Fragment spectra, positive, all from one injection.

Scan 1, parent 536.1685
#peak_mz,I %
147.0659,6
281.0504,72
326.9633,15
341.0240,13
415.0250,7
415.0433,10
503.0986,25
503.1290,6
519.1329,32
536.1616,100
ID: Reads as siloxane background ion. Confidence 0.95. Retention time: 412 s.

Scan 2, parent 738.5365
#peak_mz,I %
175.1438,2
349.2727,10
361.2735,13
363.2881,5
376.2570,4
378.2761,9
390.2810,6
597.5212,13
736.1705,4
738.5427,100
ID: Ion formula probably C42H77NO7P+. A better scan would help confirm this. Confidence 0.74. Retention time: 413 s.
Peak formulas, by exact mass: 738.5427: precursor; 597.5212: C40H69O3+; 390.2810: C27H36NO+; 363.2881: C23H39O3+; 361.2735: C23H37O3+; 349.2727: C22H37O3+

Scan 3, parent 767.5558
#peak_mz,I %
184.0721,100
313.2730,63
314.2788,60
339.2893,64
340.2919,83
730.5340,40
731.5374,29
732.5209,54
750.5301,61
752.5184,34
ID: Precursor loses NH3 to 750.5301, H2O + NH3 to 732.5209, 2 H2O to 731.5374. No confident formula. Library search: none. Retention time: 340 s.

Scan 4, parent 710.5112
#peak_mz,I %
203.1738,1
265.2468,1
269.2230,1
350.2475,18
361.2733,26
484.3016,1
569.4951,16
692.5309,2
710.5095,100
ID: Ion formula probably C40H73NO7P+. Retention time: 382 s.
Peak formulas, by exact mass: 710.5095: precursor; 569.4951: C38H65O3+; 361.2733: C23H37O3+

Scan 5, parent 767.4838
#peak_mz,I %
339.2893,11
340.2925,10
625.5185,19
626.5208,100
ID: Ion formula probably C42H72O10P+. Retention time: 390 s.
Peak formulas, by exact mass: 625.5185: C41H69O4+; 339.2893: C21H39O3+

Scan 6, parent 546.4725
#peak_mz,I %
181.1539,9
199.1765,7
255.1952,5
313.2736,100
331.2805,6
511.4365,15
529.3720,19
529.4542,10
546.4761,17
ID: Precursor loses H2O + NH3 to 511.4365. Candidate ion formulas, none certain: C31H64NO6+ (score 0.30, explains 45%). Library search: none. Retention time: 303 s.

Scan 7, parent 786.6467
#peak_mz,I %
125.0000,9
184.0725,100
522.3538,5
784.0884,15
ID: Ion formula probably C44H89N3O6P+. This ion alone may not settle the call. Confidence 0.56. Retention time: 413 s.
Peak formulas, by exact mass: 125.0000: C2H6O4P+

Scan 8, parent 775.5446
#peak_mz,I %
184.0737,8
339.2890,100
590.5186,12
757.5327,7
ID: Ion formula probably C42H80O10P+. Retention time: 344 s.
Peak formulas, by exact mass: 757.5327: C42H78O9P+; 339.2890: C21H39O3+

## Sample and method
Source: Homo sapiens
Study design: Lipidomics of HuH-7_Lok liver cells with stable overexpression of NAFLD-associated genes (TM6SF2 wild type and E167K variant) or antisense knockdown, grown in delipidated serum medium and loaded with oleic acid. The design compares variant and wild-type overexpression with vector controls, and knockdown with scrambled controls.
Treatment: BSA-oleic acid
Medium: delipidated serum DMEM
Method: positive mode QTOF
Strain: HuH-7_Lok
Genotype: TM6SF2 wild type overexpression
Material: cells
Dose: 200 uM
Time: 24 hours
Title: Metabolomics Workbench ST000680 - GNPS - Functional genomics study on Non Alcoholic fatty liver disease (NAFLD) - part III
